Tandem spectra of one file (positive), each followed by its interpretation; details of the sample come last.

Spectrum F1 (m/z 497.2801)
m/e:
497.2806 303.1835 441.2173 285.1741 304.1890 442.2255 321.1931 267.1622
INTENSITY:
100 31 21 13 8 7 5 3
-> Composition C28H43NaO4P+; not identified further. Another ion of the same compound would help confirm this. RT = 491 s

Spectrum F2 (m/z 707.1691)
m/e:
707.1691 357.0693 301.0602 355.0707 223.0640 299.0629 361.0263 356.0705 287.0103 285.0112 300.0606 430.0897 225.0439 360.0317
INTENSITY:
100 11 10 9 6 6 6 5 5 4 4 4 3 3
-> Likely siloxane background ion. A better scan would help confirm this. RT = 600 s

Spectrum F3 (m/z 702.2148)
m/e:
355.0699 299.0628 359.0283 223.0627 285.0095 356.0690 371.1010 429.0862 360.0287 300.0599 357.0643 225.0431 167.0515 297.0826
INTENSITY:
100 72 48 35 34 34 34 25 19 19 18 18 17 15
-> Likely siloxane background ion. RT = 600 s

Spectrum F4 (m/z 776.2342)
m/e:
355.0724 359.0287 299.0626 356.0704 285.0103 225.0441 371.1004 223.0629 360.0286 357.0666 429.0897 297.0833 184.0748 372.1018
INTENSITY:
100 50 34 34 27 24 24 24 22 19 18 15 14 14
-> Likely siloxane background ion. RT = 628 s

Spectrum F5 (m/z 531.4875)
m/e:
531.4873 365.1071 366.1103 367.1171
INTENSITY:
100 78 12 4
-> Composition C32H64N2NaO2+; not identified further. Another ion of the same compound would help confirm this. RT = 668 s

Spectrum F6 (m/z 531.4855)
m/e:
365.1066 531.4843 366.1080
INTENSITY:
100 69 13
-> Composition C32H64N2NaO2+; not identified further. Another ion of the same compound would help confirm this. Much of the strong signal is not assigned to this ion. RT = 670 s

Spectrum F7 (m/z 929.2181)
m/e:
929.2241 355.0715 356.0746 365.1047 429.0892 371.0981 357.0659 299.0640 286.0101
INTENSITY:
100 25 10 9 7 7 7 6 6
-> Likely siloxane background ion. RT = 681 s

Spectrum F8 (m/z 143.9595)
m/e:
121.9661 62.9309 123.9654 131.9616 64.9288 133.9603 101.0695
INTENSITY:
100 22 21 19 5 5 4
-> Likely inorganic or metal-containing ion. RT = 689 s

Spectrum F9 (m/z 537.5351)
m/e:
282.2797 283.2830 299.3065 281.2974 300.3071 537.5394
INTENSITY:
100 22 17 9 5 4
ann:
[C18H36NO+] - [C18H39N2O+] - - [C34H69N2O2+ (precursor)]
-> Tentatively N-[2-(hexadecanoylamino)ethyl]hexadecanamide, CCCCCCCCCCCCCCCC(=O)NCCNC(=O)CCCCCCCCCCCCCCC or a related isomer (C34H68N2O2, [M+H]+). Likely class: Fatty Acyls. RT = 717 s.
Chance of each structure for C34H68N2O2 [M+H]+: 0.68 N-[2-(hexadecanoylamino)ethyl]hexadecanamide, CCCCCCCCCCCCCCCC(=O)NCCNC(=O)CCCCCCCCCCCCCCC; 0.32 none of these

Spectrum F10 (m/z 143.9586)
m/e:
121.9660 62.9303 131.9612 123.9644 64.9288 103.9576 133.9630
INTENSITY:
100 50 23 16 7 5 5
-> Likely inorganic or metal-containing ion. RT = 719 s

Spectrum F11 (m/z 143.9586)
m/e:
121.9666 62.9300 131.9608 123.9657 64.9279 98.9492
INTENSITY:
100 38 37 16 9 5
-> Likely inorganic or metal-containing ion. RT = 777 s

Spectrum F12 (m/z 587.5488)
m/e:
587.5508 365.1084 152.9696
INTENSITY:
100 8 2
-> Likely inorganic or metal-containing ion. A better scan would help confirm this. RT = 783 s

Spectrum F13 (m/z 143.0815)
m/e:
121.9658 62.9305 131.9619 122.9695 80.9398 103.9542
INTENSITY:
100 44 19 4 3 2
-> Best ion formula, uncertain: C6H11N2O2+. Much of the strong signal is not assigned to this ion. RT = 787 s

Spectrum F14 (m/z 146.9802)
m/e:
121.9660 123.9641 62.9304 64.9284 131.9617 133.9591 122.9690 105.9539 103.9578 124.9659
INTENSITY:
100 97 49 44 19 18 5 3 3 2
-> Likely inorganic or metal-containing ion. RT = 788 s

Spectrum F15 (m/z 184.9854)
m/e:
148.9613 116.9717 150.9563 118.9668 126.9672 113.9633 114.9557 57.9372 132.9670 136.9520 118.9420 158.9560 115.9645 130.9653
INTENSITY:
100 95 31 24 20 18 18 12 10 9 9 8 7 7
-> Likely inorganic or metal-containing ion. RT = 795 s

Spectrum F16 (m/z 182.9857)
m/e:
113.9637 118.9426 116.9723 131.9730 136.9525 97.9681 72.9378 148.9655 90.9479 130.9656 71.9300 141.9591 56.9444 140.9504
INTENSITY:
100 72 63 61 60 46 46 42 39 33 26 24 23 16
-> Likely inorganic or metal-containing ion. RT = 800 s

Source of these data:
Sample origin: Bos taurus (cow) with fermenting bacteria
Instrument: maXis
Sample: method: C18 reverse phase, positive ESI, maXis Impact; brand: homemade (Horizon milk + Oikos yogurt); extract: ethanol-water (19:1); material: milk with yogurt culture
Title: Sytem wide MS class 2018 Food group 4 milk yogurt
Tags: yogurt, milk, food, GFOP
MassIVE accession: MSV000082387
